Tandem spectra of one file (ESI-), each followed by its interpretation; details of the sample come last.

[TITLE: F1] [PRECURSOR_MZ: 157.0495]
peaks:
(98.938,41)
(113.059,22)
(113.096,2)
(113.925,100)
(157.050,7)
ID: Likely inorganic or metal-containing ion. The spectrum may be mixed. RT = 1428 s Collision energy 21.5.

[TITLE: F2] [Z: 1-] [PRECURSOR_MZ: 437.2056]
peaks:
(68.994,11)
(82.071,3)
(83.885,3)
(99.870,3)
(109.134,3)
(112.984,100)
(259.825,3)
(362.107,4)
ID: Tentative composition C23H30N2NaO5-. This ion alone may not settle the call. RT = 1428 s Collision energy 21.5.

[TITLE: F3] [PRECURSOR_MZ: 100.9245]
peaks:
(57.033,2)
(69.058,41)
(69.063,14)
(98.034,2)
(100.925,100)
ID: Likely inorganic or metal-containing ion. This scan alone may not settle the call. The spectrum may be mixed. RT = 1428 s Collision energy 21.5.

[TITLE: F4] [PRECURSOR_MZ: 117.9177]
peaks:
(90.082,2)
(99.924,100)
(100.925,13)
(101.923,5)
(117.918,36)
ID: Likely inorganic or metal-containing ion. This scan alone may not settle the call. The spectrum may be mixed. RT = 1428 s Collision energy 21.5.

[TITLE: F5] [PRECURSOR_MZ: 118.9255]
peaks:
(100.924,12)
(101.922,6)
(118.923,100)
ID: Likely inorganic or metal-containing ion. This scan alone may not settle the call. The spectrum may be mixed. RT = 1428 s Collision energy 21.5.

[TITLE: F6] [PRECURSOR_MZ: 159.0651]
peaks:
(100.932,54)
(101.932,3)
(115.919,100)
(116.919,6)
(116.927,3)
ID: Likely inorganic or metal-containing ion. The spectrum may be mixed. RT = 1429 s Collision energy 21.5.

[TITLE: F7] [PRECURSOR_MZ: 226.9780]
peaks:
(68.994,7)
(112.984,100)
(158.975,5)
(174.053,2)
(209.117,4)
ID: Likely inorganic or metal-containing ion. This scan alone may not settle the call. RT = 1429 s Collision energy 21.5.

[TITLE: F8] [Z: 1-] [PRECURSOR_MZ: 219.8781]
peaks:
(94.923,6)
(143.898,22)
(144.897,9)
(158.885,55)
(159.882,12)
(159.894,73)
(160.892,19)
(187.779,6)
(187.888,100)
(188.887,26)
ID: Likely inorganic or metal-containing ion. RT = 1429 s Collision energy 21.5.

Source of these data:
Sample origin: Solanum lycopersicum
Acquired on: Thermo Q Exactive Plus Orbitrap
Method: C30 reversed phase, negative mode
Material: roots
Treatment: hypoxia (48 h waterlogging)
Strain: Moneymaker
Extract: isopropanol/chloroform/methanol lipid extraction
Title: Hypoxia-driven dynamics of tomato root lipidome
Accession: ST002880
